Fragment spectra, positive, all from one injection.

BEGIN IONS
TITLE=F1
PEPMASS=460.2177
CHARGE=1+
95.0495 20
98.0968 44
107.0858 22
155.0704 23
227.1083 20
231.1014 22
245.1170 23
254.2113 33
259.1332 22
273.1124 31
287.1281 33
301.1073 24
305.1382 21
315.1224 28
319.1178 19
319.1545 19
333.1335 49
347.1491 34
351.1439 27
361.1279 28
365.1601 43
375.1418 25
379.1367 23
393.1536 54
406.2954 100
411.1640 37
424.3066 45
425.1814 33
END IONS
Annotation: Best ion formula, uncertain: C21H34NO10+. Retention 7.0 min.
Peaks:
  95.0495 = C6H7O+
  107.0858 = C8H11+
  155.0704 = C8H11O3+
  231.1014 = C14H15O3+
  245.1170 = C15H17O3+
  254.2113 = C15H28NO2+
  315.1224 = C18H19O5+ loss of C3H15NO5
  319.1545 = C18H23O5+ loss of C3H11NO5
  333.1335 = C18H21O6+ loss of C3H13NO4
  347.1491 = C19H23O6+ loss of C2H11NO4
  351.1439 = C18H23O7+ loss of C3H11NO3
  365.1601 = C19H25O7+ loss of C2H9NO3
  425.1814 = C21H29O9+ loss of H2O + NH3

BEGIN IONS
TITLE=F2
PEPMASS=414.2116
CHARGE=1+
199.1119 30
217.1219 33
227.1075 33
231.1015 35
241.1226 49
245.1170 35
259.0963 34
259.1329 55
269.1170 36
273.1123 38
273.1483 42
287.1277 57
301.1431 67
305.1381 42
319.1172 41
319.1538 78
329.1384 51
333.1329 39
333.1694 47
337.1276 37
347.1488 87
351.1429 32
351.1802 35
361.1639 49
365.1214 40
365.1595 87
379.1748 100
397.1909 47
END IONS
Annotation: C20H32NO8+; most likely C20H28O8 as [M+NH4]+. No structure assigned. Retention 7.0 min.

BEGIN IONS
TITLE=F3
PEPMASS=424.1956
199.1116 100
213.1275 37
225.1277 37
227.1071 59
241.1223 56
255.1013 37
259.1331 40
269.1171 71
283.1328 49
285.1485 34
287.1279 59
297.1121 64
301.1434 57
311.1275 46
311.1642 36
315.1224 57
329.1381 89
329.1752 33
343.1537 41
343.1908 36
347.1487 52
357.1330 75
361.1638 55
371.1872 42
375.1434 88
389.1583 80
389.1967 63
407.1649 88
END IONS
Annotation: C21H30NO8+; most likely C21H26O8 as [M+NH4]+. No structure assigned. Retention 7.3 min.

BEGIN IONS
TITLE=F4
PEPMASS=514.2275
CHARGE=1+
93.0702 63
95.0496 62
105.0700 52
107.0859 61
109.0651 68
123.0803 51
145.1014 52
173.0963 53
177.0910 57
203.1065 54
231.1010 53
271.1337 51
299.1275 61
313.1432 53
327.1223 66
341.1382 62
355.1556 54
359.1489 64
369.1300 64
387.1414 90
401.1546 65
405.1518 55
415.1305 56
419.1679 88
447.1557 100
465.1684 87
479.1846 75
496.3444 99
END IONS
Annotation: Ion formula C24H36NO11+; adduct and structure open. A better scan would help confirm this. Retention 7.4 min.

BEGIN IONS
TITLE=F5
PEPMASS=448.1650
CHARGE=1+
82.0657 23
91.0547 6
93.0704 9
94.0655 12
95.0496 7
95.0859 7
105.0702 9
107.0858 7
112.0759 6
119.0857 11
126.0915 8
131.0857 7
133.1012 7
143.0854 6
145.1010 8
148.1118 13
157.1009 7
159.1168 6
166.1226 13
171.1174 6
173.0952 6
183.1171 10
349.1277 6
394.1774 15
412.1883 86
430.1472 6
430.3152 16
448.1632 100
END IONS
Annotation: Low-mass fragments fit 171.1174 C13H15+, 166.1226 C10H16NO+, 159.1168 C12H15+, 145.1010 C11H13+, 143.0854 C11H11+, 133.1012 C10H13+, 131.0857 C10H11+, 126.0915 C7H12NO+, 119.0857 C9H11+, 112.0759 C6H10NO+, 107.0858 C8H11+, 105.0702 C8H9+, 95.0859 C7H11+, 95.0496 C6H7O+, 94.0655 C6H8N+, 93.0704 C7H9+, 91.0547 C7H7+, 82.0657 C5H8N+. Retention 7.4 min.

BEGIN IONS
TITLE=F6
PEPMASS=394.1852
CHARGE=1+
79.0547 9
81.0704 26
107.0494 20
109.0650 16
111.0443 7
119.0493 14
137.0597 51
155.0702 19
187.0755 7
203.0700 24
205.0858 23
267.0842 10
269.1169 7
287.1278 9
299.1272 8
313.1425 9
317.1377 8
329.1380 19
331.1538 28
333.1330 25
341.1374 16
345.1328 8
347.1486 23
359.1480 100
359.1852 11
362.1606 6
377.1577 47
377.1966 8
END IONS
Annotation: C20H28NO7+; most likely C20H24O7 as [M+NH4]+. No structure assigned. Retention 7.2 min.

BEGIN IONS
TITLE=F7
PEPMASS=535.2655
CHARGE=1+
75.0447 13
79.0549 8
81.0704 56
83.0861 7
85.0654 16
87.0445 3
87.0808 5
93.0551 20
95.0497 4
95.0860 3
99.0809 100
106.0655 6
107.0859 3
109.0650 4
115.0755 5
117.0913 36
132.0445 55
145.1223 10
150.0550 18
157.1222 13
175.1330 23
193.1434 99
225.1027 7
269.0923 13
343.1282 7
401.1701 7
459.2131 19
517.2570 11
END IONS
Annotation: C27H39N2O9+; most likely C27H38N2O9 as [M+H]+. No structure assigned. Retention 7.4 min.
Peaks:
  75.0447 = C3H7O2+
  79.0549 = C6H7+
  81.0704 = C6H9+
  83.0861 = C6H11+
  85.0654 = C5H9O+
  87.0808 = C5H11O+
  93.0551 = C3H9O3+
  99.0809 = C6H11O+
  106.0655 = C7H8N+
  115.0755 = C6H11O2+
  117.0913 = C6H13O2+
  132.0445 = C8H6NO+
  145.1223 = C8H17O2+
  150.0550 = C8H8NO2+
  157.1222 = C9H17O2+
  175.1330 = C9H19O3+
  193.1434 = C9H21O4+
  225.1027 = C14H13N2O+
  269.0923 = C15H13N2O3+
  459.2131 = C24H31N2O7+ loss of C3H8O2
  517.2570 = C27H37N2O8+ loss of H2O

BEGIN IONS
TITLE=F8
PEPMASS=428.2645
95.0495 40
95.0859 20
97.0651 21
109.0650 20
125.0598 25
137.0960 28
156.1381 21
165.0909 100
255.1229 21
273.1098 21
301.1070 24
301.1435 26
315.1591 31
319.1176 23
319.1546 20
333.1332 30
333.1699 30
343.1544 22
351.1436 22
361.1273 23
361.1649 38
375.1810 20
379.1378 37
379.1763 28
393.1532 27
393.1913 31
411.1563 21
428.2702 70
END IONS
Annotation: Low-mass fragments fit 137.0960 C9H13O+, 125.0598 C7H9O2+, 109.0650 C7H9O+, 97.0651 C6H9O+, 95.0859 C7H11+, 95.0495 C6H7O+. Retention 7.3 min.

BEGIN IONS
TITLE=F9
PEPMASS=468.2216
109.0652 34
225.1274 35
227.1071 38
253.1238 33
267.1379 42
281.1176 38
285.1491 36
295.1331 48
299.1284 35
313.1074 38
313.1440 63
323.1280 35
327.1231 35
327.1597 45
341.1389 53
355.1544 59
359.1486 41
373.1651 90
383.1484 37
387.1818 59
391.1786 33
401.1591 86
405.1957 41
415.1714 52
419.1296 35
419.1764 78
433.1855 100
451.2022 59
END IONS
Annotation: C23H34NO9+; most likely C23H30O9 as [M+NH4]+. No structure assigned. Retention 7.0 min.

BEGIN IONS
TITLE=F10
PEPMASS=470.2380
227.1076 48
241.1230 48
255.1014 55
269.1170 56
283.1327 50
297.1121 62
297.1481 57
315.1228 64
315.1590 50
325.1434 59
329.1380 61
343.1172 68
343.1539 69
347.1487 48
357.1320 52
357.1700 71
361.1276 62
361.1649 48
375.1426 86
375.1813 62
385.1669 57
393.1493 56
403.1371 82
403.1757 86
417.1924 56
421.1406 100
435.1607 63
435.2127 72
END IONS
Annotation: C23H36NO9+; most likely C23H32O9 as [M+NH4]+. No structure assigned. Retention 7.3 min.

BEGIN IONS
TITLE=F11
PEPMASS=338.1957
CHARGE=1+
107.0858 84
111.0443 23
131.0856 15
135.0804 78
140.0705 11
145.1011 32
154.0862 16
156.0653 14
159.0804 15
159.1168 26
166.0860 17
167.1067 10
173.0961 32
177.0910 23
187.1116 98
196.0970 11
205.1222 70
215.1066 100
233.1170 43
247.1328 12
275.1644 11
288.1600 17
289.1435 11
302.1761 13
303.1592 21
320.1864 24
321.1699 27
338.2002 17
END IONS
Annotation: Ion formula C18H28NO5+; adduct and structure open. Retention 7.4 min.
Peaks:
  107.0858 = C8H11+
  111.0443 = C6H7O2+
  131.0856 = C10H11+
  135.0804 = C9H11O+
  140.0705 = C7H10NO2+ loss of C11H18O3
  145.1011 = C11H13+ loss of C7H15NO5
  154.0862 = C8H12NO2+ loss of C10H16O3
  156.0653 = C7H10NO3+ loss of C11H18O2
  159.0804 = C11H11O+ loss of C7H17NO4
  159.1168 = C12H15+ loss of C6H13NO5
  166.0860 = C9H12NO2+ loss of C9H16O3
  167.1067 = C10H15O2+ loss of C8H13NO3
  173.0961 = C12H13O+ loss of C6H15NO4
  177.0910 = C11H13O2+ loss of C7H15NO3
  187.1116 = C13H15O+ loss of C5H13NO4
  196.0970 = C10H14NO3+ loss of C8H14O2
  205.1222 = C13H17O2+ loss of C5H11NO3
  233.1170 = C14H17O3+ loss of C4H11NO2
  247.1328 = C15H19O3+ loss of C3H9NO2
  275.1644 = C17H23O3+ loss of CH5NO2
  288.1600 = C17H22NO3+ loss of CH6O2
  289.1435 = C17H21O4+ loss of CH7NO
  302.1761 = C18H24NO3+ loss of 2 H2O
  303.1592 = C18H23O4+ loss of H2O + NH3
  320.1864 = C18H26NO4+ loss of H2O
  321.1699 = C18H25O5+ loss of NH3
  338.2002 = C18H28NO5+ precursor

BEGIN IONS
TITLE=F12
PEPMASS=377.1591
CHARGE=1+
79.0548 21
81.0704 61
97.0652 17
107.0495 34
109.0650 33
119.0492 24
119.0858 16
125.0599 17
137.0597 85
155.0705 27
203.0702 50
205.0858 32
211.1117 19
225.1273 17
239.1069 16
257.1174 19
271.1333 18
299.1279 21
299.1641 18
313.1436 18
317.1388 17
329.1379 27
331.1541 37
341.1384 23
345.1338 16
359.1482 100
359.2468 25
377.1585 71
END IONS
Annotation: Ion formula C20H25O7+; adduct and structure open. May be an in-source fragment. Retention 7.2 min.
Peaks:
  79.0548 = C6H7+
  81.0704 = C6H9+
  97.0652 = C6H9O+
  107.0495 = C7H7O+
  109.0650 = C7H9O+
  119.0492 = C8H7O+
  119.0858 = C9H11+
  125.0599 = C7H9O2+
  137.0597 = C8H9O2+
  155.0705 = C8H11O3+
  203.0702 = C12H11O3+ loss of C8H14O4
  205.0858 = C12H13O3+ loss of C8H12O4
  211.1117 = C15H15O+ loss of C5H10O6
  225.1273 = C16H17O+ loss of C4H8O6
  239.1069 = C16H15O2+ loss of C4H10O5
  257.1174 = C16H17O3+ loss of C4H8O4
  271.1333 = C17H19O3+ loss of C3H6O4
  299.1279 = C18H19O4+ loss of C2H6O3
  299.1641 = C19H23O3+ loss of CH2O4
  313.1436 = C19H21O4+ loss of CH2O2 + H2O
  317.1388 = C18H21O5+ loss of C2H4O2
  331.1541 = C19H23O5+ loss of CH2O2
  341.1384 = C20H21O5+ loss of 2 H2O
  345.1338 = C19H21O6+ loss of CH4O
  377.1585 = C20H25O7+ precursor

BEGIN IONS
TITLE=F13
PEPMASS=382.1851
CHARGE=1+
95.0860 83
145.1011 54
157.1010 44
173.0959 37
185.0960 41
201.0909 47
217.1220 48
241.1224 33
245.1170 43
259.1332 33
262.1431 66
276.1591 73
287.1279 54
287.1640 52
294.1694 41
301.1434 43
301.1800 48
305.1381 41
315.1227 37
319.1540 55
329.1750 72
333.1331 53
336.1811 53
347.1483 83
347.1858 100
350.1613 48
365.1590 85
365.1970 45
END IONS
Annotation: Ion formula C19H28NO7+; adduct and structure open. Retention 7.1 min.
Peaks:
  95.0860 = C7H11+
  145.1011 = C11H13+
  157.1010 = C12H13+
  173.0959 = C12H13O+
  185.0960 = C13H13O+ loss of C6H15NO6
  201.0909 = C13H13O2+ loss of C6H15NO5
  217.1220 = C14H17O2+ loss of C5H11NO5
  241.1224 = C16H17O2+ loss of C3H11NO5
  245.1170 = C15H17O3+ loss of C4H11NO4
  259.1332 = C16H19O3+ loss of C3H9NO4
  276.1591 = C16H22NO3+ loss of C3H6O4
  287.1279 = C17H19O4+ loss of C2H9NO3
  287.1640 = C18H23O3+ loss of CH5NO4
  301.1434 = C18H21O4+ loss of CH7NO3
  305.1381 = C17H21O5+ loss of C2H7NO2
  315.1227 = C18H19O5+ loss of CH9NO2
  319.1540 = C18H23O5+ loss of CH5NO2
  333.1331 = C18H21O6+ loss of CH7NO
  336.1811 = C18H26NO5+ loss of CH2O2
  350.1613 = C18H24NO6+ loss of CH4O

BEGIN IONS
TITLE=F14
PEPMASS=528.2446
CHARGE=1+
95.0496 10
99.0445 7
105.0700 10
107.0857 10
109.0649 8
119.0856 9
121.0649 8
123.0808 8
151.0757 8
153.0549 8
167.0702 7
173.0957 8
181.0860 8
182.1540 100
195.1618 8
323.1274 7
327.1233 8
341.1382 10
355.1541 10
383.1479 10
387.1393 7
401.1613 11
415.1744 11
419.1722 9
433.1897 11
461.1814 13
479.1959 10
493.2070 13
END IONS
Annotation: Low-mass fragments fit 153.0549 C8H9O3+, 151.0757 C9H11O2+, 123.0808 C8H11O+, 121.0649 C8H9O+, 119.0856 C9H11+, 109.0649 C7H9O+, 107.0857 C8H11+, 105.0700 C8H9+, 99.0445 C5H7O2+, 95.0496 C6H7O+. Retention 7.3 min.

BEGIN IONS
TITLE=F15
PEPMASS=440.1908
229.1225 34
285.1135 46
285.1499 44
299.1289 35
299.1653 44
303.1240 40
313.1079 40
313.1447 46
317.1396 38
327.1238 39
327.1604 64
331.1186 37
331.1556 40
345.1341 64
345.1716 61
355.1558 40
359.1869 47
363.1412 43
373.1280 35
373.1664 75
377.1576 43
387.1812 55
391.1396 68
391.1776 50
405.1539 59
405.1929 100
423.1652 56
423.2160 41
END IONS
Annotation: C21H30NO9+; most likely C21H26O9 as [M+NH4]+. No structure assigned. Retention 7.1 min.
Peaks:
  229.1225 = C15H17O2+
  285.1499 = C18H21O3+ loss of C3H9NO6
  299.1289 = C18H19O4+ loss of C3H11NO5
  299.1653 = C19H23O3+ loss of C2H7NO6
  303.1240 = C17H19O5+ loss of C4H11NO4
  313.1079 = C18H17O5+ loss of C3H13NO4
  313.1447 = C19H21O4+ loss of C2H9NO5
  317.1396 = C18H21O5+ loss of C3H9NO4
  327.1238 = C19H19O5+ loss of C2H11NO4
  327.1604 = C20H23O4+ loss of CH7NO5
  331.1186 = C18H19O6+ loss of C3H11NO3
  331.1556 = C19H23O5+ loss of C2H7NO4
  345.1341 = C19H21O6+ loss of C2H9NO3
  373.1280 = C20H21O7+ loss of CH9NO2
  391.1396 = C20H23O8+ loss of CH7NO
  423.1652 = C21H27O9+ loss of NH3

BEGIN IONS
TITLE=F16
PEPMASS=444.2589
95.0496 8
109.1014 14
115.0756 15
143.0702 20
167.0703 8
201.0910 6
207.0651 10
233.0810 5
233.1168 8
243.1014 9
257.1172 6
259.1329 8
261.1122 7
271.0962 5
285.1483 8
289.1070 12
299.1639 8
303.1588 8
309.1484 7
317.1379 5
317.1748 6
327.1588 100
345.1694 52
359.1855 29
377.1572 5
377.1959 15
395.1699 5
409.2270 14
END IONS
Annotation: C22H38NO8+; most likely C22H34O8 as [M+NH4]+. No structure assigned. Retention 7.1 min.

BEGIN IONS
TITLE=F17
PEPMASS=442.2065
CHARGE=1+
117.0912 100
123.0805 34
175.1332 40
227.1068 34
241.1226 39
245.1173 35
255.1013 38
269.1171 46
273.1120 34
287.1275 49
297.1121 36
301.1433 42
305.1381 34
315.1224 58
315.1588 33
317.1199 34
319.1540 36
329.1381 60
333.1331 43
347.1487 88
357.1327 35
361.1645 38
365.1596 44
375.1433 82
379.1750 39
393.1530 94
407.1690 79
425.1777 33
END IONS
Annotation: C21H32NO9+; most likely C21H28O9 as [M+NH4]+. No structure assigned. Retention 7.1 min.

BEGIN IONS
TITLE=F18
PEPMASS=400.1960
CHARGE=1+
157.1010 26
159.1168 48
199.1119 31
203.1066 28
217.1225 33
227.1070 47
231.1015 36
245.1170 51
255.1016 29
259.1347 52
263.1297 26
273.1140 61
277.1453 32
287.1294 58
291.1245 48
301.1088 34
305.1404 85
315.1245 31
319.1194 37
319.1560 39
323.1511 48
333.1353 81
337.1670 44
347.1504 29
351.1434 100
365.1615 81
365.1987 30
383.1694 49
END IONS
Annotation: C19H30NO8+; most likely C19H26O8 as [M+NH4]+. No structure assigned. Retention 7.2 min.

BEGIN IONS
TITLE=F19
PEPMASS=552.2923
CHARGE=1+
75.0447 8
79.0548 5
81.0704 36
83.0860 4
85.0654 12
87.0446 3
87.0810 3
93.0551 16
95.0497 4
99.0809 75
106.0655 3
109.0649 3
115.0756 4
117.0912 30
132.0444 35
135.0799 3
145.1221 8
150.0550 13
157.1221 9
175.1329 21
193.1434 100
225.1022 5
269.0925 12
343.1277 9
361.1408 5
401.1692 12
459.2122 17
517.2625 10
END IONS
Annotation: Best ion formula, uncertain: C27H42N3O9+. Retention 7.4 min.
Peaks:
  75.0447 = C3H7O2+
  79.0548 = C6H7+
  81.0704 = C6H9+
  83.0860 = C6H11+
  85.0654 = C5H9O+
  93.0551 = C3H9O3+
  99.0809 = C6H11O+
  117.0912 = C6H13O2+
  132.0444 = C8H6NO+
  145.1221 = C8H17O2+
  150.0550 = C8H8NO2+
  157.1221 = C9H17O2+
  175.1329 = C9H19O3+
  193.1434 = C9H21O4+
  225.1022 = C14H13N2O+
  269.0925 = C15H13N2O3+
  361.1408 = C18H21N2O6+ loss of C9H21NO3
  401.1692 = C18H27NO9+•

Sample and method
Source given for the study: environmental samples
MS platform: Q Exactive
Extract: solid-phase extraction, PPL cartridge
Setting: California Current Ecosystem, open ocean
Material: seawater dissolved organic matter
Title: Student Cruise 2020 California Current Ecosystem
Keywords: DOM, Ocean, CCE
